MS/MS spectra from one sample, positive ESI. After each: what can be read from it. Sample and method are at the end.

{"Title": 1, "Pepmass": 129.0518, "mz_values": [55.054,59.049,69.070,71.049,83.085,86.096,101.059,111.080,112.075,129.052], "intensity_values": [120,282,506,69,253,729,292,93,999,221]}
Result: Low-mass fragments fit 59.049 C3H7O+. Eluted at 910 s.

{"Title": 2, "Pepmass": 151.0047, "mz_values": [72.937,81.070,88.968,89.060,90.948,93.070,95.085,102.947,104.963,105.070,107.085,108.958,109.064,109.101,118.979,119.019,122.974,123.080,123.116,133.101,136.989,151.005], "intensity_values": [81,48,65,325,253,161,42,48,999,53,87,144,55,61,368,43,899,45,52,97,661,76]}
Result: Reads as inorganic or metal-containing ion. Confidence 0.80. Eluted at 911 s.

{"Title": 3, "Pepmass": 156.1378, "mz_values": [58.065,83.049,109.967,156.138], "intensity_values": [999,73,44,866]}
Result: [M+H]+ of C9H17NO; probably Triacetonamine, CC1(C)CC(=O)CC(C)(C)N1 or a near isomer. Confidence 0.72. Eluted at 919 s.
Structure candidates for C9H17NO [M+H]+, most likely first: Triacetonamine, CC1(C)CC(=O)CC(C)(C)N1 0.46 | other 0.54
Peaks: 58.065: C3H8N+ (loss of C6H10O) | 83.049: C5H7O+ (loss of C4H11N) | 156.138: C9H18NO+ (precursor)

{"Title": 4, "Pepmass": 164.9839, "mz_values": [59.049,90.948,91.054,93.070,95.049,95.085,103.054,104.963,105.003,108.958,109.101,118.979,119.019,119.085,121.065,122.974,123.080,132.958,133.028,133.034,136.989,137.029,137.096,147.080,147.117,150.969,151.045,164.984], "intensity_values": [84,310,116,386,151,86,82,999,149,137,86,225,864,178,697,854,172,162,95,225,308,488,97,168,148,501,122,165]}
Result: Reads as iron adduct ion (FeC3H9O4+). A better scan would help confirm this. Confidence 0.95. Eluted at 938 s.

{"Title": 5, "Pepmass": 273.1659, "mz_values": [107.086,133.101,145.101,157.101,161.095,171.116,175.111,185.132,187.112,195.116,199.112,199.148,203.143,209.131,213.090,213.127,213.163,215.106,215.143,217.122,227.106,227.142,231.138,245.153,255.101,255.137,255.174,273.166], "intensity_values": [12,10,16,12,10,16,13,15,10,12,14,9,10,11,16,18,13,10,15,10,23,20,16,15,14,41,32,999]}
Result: Low-mass fragments fit 171.116 C13H15+, 157.101 C12H13+, 145.101 C11H13+, 133.101 C10H13+, 107.086 C8H11+. Eluted at 932 s.

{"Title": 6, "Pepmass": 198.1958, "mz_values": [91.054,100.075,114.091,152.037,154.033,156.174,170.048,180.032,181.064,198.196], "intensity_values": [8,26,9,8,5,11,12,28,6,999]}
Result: Low-mass fragments fit 156.174 C10H22N+. Eluted at 896 s.

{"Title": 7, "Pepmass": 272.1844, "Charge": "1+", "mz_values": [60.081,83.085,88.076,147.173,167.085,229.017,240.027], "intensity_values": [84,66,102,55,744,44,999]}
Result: Low-mass fragments fit 88.076 C4H10NO+, 83.085 C6H11+, 60.081 C3H10N+. Eluted at 897 s.

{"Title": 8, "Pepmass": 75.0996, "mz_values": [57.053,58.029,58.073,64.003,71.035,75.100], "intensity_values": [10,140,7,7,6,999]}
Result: Best ion formula, uncertain: C4H12N+. What was isolated is the M+1 isotope of that ion. Eluted at 932 s.

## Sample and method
MS platform: Q Exactive HF
Study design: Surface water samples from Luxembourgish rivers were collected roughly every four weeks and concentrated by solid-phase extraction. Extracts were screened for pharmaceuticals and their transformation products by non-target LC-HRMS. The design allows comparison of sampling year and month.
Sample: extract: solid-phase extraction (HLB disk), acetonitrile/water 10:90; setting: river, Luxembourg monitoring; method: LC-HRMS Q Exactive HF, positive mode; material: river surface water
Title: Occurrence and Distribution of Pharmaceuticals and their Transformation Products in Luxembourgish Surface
